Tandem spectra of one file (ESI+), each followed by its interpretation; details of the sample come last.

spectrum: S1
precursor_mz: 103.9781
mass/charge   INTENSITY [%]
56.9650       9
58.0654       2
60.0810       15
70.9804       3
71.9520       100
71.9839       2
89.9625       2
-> Reads as inorganic or metal-containing ion. (p = 0.80). It comes off at 1489 s.

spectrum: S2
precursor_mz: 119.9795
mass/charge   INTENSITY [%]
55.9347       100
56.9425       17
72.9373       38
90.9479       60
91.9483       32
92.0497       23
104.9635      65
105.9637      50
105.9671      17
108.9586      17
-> Reads as inorganic or metal-containing ion. (p = 0.80). It comes off at 1522 s.

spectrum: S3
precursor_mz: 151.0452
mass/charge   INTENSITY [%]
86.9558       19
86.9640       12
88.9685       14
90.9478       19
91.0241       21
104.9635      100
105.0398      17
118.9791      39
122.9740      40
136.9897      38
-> Mass differences fit CH2O2 to 105.0398, C2H4O2 to 91.0241. Formula: undetermined. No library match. It comes off at 1487 s.

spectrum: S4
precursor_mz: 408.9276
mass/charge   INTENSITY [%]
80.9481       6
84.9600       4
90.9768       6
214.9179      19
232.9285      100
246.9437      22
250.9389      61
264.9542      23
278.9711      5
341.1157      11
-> Reads as inorganic or metal-containing ion. (p = 0.80). It comes off at 1496 s.

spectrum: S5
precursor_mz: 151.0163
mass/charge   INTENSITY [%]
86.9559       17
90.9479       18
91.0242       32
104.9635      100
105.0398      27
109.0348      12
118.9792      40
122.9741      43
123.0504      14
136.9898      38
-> Reads as inorganic or metal-containing ion. (p = 0.80). It comes off at 1481 s.

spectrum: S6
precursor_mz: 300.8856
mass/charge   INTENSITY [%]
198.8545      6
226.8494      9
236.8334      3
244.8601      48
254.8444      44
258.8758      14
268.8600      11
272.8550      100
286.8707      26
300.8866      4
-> Reads as inorganic or metal-containing ion. (p = 0.80). It comes off at 1520 s.

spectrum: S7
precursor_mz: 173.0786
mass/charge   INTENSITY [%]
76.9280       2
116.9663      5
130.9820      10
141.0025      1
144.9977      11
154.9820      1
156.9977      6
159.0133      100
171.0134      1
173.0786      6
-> Ion formula probably C6H14NaO4+. Another ion of the same compound would help confirm this. Some main peaks are unassigned, so the spectrum may be mixed. It comes off at 1505 s.

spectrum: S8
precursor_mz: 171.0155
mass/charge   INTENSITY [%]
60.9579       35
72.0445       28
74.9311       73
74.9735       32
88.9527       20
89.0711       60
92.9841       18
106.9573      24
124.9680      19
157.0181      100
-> Formula: undetermined. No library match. It comes off at 1488 s.

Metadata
MS platform: Q Exactive HF
Study design: Surface water samples from Luxembourgish rivers were collected roughly every four weeks and concentrated by solid-phase extraction. Extracts were screened for pharmaceuticals and their transformation products by non-target LC-HRMS. The design allows comparison of sampling year and month.
Method: LC-HRMS Q Exactive HF, positive mode
Setting: river, Luxembourg monitoring
Extract: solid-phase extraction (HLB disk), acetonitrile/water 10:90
Material: river surface water
Project: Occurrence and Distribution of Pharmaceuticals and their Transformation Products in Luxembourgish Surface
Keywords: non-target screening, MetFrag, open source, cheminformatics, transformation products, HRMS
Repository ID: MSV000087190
